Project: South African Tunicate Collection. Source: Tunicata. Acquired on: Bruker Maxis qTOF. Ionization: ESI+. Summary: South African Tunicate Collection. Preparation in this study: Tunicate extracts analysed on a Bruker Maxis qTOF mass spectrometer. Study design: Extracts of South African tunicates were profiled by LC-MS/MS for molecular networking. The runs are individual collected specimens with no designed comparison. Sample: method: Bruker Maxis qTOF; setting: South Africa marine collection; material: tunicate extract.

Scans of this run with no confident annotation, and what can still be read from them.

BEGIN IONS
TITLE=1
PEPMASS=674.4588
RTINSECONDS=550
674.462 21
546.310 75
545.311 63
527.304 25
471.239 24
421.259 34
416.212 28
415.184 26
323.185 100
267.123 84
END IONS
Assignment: Best ion formula, uncertain: C39H64NO8+. This scan alone may not settle the call. Estimated probability 0.82.
Assigned peaks: 267.123 = C14H19O5+; 323.185 = C18H27O5+; 421.259 = C24H37O6+; 545.311 = C31H45O8+; 546.310 = C30H44NO8+; 674.462 = C39H64NO8+ (precursor)

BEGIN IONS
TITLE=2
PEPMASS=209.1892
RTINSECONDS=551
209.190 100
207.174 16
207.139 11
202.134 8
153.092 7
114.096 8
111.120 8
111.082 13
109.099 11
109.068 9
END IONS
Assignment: Best ion formula, uncertain: C14H25O+.

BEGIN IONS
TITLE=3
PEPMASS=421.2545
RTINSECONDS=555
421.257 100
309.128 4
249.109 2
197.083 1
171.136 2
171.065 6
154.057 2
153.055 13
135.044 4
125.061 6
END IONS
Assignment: Best ion formula, uncertain: C22H38NaO6+. Estimated probability 0.66.
Assigned peaks: 125.061 = C7H9O2+; 135.044 = C8H7O2+; 153.055 = C8H9O3+; 171.065 = C8H11O4+; 197.083 = C10H13O4+; 249.109 = C12H18NaO4+; 421.257 = C22H38NaO6+ (precursor)

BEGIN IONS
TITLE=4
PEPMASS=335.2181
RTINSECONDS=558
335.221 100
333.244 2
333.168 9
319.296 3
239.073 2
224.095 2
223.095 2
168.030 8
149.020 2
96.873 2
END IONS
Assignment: Best ion formula, uncertain: C18H32NaO4+. This ion alone may not settle the call.

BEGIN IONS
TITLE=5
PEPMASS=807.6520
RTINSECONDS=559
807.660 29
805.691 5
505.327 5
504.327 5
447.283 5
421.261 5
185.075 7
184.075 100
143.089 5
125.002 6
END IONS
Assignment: Best ion formula, uncertain: C44H92N2O8P+. Likely class: Glycerophospholipids. This scan alone may not settle the call. Estimated probability 0.87.
Assigned peaks: 447.283 = C18H44N2O8P+; 807.660 = C44H92N2O8P+ (precursor)

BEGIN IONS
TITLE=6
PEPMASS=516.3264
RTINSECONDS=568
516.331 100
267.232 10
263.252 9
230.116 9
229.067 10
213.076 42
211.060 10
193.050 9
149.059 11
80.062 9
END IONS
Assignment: C28H47NNaO6+; most likely C28H47NO6 as [M+Na]+. No structure assigned. This scan alone may not settle the call. Estimated probability 0.72.
Assigned peaks: 193.050 = C10H9O4+; 213.076 = C10H13O5+; 516.331 = C28H47NNaO6+ (precursor)

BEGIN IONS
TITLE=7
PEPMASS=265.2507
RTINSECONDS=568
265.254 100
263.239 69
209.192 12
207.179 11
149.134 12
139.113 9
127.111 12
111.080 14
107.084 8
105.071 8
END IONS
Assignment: Best ion formula, uncertain: C18H33O+. This scan alone may not settle the call.

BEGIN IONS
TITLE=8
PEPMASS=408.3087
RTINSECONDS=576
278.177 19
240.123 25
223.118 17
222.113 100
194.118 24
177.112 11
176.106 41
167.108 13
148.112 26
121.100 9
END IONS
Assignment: C24H42NO4+; most likely C24H41NO4 as [M+H]+. No structure assigned. Estimated probability 0.84.
Assigned peaks: 148.112 = C10H14N+; 167.108 = C10H15O2+; 176.106 = C11H14NO+; 194.118 = C11H16NO2+; 222.113 = C12H16NO3+; 240.123 = C12H18NO4+; 278.177 = C16H24NO3+

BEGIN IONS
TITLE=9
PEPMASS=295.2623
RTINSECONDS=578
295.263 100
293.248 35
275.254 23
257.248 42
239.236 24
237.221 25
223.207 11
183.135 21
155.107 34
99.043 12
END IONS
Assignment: Best ion formula, uncertain: C19H35O2+.

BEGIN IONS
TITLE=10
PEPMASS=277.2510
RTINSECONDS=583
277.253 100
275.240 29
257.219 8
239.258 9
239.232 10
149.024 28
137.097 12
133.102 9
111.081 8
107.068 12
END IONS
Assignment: Best ion formula, uncertain: C19H33O+. This scan alone may not settle the call.

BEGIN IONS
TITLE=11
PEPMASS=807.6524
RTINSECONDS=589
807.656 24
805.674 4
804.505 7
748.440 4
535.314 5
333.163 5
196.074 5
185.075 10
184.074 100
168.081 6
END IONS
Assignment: Best ion formula, uncertain: C44H92N2O8P+. Estimated probability 0.68.
Assigned peaks: 168.081 = C12H10N+; 184.074 = C5H15NO4P+; 807.656 = C44H92N2O8P+ (precursor)

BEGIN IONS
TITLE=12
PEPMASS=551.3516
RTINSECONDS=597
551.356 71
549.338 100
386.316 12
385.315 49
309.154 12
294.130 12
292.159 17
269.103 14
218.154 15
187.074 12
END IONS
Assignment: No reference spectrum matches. Formula candidates: C30H51N2O5S+ (87% of fragment height).

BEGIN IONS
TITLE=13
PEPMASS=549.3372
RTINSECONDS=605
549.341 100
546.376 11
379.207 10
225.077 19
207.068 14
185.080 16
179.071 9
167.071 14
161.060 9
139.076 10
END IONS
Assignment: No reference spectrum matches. No formula scored well.

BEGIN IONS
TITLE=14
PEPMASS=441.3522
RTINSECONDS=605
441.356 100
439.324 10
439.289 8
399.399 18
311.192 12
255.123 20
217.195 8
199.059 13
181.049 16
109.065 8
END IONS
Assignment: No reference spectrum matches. No formula scored well.

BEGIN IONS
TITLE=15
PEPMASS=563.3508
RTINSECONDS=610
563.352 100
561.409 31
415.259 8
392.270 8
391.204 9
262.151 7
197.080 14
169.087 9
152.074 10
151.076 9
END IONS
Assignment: Best ion formula, uncertain: C30H52NaO8+. This scan alone may not settle the call.

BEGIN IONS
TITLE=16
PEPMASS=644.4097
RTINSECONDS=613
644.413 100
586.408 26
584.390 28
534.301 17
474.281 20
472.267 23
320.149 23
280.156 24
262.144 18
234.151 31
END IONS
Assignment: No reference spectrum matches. No formula scored well. Mass differences fit C2H4O2 to 584.390.

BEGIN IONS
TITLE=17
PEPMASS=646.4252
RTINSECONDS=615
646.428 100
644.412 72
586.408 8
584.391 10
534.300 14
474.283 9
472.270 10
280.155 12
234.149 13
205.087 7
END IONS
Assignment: Best ion formula, uncertain: C35H61NNaO8+. This scan alone may not settle the call.

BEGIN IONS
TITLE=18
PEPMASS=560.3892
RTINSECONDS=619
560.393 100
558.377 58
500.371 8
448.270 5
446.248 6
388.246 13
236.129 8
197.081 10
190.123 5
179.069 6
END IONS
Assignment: Best ion formula, uncertain: C31H55NNaO6+. This scan alone may not settle the call.

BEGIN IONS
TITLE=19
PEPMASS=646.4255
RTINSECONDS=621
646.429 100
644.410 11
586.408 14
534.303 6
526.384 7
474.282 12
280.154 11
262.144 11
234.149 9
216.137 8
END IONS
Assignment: Best ion formula, uncertain: C35H61NNaO8+. This scan alone may not settle the call. Estimated probability 0.75.
Assigned peaks: 234.149 = C14H20NO2+; 262.144 = C15H20NO3+; 474.282 = C25H41NNaO6+; 534.303 = C27H45NNaO8+; 586.408 = C33H57NNaO6+; 646.429 = C35H61NNaO8+ (precursor)

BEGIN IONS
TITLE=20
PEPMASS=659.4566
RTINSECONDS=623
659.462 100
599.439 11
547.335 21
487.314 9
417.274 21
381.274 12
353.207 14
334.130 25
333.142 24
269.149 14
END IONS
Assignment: C36H64N2NaO7+; most likely C36H64N2O7 as [M+Na]+. No structure assigned. Likely class: Carboxylic acids and derivatives. Estimated probability 0.88.
Assigned peaks: 334.130 = C17H20NO6+; 487.314 = C26H44N2NaO5+; 547.335 = C28H48N2NaO7+; 599.439 = C34H60N2NaO5+; 659.462 = C36H64N2NaO7+ (precursor)

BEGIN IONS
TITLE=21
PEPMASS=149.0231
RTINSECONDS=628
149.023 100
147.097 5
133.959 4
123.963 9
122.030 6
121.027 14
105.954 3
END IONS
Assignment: Best ion formula, uncertain: C8H5O3+. This scan alone may not settle the call.

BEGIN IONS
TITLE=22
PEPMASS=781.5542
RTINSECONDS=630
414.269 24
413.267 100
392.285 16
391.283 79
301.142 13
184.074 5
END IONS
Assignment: Best ion formula, uncertain: C44H79NO8P+. What was isolated is the M+1 isotope of that ion. Estimated probability 0.85.

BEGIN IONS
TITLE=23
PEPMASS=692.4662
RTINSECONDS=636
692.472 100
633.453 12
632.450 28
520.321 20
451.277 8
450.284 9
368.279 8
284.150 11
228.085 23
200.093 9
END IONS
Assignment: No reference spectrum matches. No formula scored well. Mass differences fit C2H4O2 to 632.450.

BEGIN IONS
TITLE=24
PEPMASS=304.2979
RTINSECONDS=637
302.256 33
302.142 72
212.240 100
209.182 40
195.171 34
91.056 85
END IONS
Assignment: Composition C21H38N+; not identified further.

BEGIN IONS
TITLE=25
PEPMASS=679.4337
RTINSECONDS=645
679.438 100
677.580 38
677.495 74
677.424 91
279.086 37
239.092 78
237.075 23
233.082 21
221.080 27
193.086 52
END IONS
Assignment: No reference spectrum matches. No formula scored well.

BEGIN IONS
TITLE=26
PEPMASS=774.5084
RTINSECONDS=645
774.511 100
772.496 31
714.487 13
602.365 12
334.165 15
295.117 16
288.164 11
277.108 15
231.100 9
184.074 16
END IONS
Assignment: Best ion formula, uncertain: C44H73NO8P+. Estimated probability 0.58.
Assigned peaks: 184.074 = C5H15NO4P+; 231.100 = C7H20O6P+; 277.108 = C15H17O5+; 714.487 = C42H69NO6P+; 774.511 = C44H73NO8P+ (precursor)

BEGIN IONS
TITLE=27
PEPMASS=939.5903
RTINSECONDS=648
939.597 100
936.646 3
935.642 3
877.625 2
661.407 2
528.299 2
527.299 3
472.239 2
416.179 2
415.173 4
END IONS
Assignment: Tentatively CC(C)(C)c1cc(CCC(=O)OCC(CO)(COC(=O)CCc2cc(C(C)(C)C)c(O)c(C(C)(C)C)c2)COC(=O)CCc2cc(C(C)(C)C)c(O)c(C(C)(C)C)c2)cc(C(C)(C)C)c1O or a related isomer (C56H84O10, [M+Na]+). Estimated probability 0.51.
Candidates for C56H84O10 [M+Na]+, with the chance of each: CC(C)(C)c1cc(CCC(=O)OCC(CO)(COC(=O)CCc2cc(C(C)(C)C)c(O)c(C(C)(C)C)c2)COC(=O)CCc2cc(C(C)(C)C)c(O)c(C(C)(C)C)c2)cc(C(C)(C)C)c1O: 0.38; COCC(COC(=O)CCc1cc(C(C)C)c(O)c(C(C)(C)C)c1)(COC(=O)CCc1cc(C(C)(C)C)c(O)c(C(C)(C)C)c1)COC(=O)CCc1cc(C(C)(C)C)c(O)c(C(C)(C)C)c1: 0.05; not listed: 0.57

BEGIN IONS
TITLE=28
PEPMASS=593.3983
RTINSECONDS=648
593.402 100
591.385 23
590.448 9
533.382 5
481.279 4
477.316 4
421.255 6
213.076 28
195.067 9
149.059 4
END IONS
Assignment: Best ion formula, uncertain: C32H58NaO8+. Estimated probability 0.56.
Candidates for C32H58O8 [M+Na]+, with the chance of each: tris(2-ethylhexyl) 2-acetyloxypropane-1,2,3-tricarboxylate, CCCCC(CC)COC(=O)CC(CC(=O)OCC(CC)CCCC)(OC(C)=O)C(=O)OCC(CC)CCCC: 0.22; CC(=O)OC(CC(=O)OCCCCCC(C)C)(CC(=O)OCCCCCC(C)C)C(=O)OCCCCCC(C)C: 0.08; not listed: 0.70
Assigned peaks: 149.059 = C9H9O2+; 195.067 = C10H11O4+; 213.076 = C10H13O5+; 421.255 = C22H38NaO6+; 477.316 = C26H46NaO6+; 481.279 = C24H42NaO8+; 533.382 = C30H54NaO6+; 593.402 = C32H58NaO8+ (precursor)

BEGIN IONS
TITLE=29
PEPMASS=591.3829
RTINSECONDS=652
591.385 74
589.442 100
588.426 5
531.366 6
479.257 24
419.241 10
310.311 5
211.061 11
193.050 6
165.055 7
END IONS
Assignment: Best ion formula, uncertain: C32H56NaO8+.

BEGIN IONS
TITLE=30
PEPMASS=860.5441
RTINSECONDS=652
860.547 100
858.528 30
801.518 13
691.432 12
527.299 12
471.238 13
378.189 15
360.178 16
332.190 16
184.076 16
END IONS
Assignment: Best ion formula, uncertain: C48H79NO10P+. Estimated probability 0.58.
Assigned peaks: 184.076 = C12H10NO+; 691.432 = C39H64O8P+; 860.547 = C48H79NO10P+ (precursor)

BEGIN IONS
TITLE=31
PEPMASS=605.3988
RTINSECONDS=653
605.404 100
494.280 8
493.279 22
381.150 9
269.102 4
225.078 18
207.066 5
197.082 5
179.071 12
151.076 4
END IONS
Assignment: C33H58NaO8+; most likely C33H58O8 as [M+Na]+. No structure assigned. Estimated probability 0.74.
Assigned peaks: 151.076 = C9H11O2+; 179.071 = C10H11O3+; 197.082 = C10H13O4+; 207.066 = C11H11O4+; 225.078 = C11H13O5+; 381.150 = C17H26NaO8+; 493.279 = C25H42NaO8+; 605.404 = C33H58NaO8+ (precursor)

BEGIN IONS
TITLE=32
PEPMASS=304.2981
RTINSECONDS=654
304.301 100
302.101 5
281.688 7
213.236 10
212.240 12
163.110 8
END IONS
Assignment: Best ion formula, uncertain: C21H38N+.

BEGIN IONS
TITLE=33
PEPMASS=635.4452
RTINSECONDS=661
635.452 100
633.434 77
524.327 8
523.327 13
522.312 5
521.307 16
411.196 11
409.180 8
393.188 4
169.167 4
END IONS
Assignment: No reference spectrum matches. Formula candidates: C44H59O3+ (70% of fragment height).

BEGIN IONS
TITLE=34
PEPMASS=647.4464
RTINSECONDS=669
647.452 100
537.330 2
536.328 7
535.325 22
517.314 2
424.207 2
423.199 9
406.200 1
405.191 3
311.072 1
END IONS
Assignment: Best ion formula, uncertain: C36H64NaO8+. Estimated probability 0.57.
Assigned peaks: 405.191 = C20H30NaO7+; 423.199 = C20H32NaO8+; 517.314 = C28H46NaO7+; 535.325 = C28H48NaO8+; 647.452 = C36H64NaO8+ (precursor)
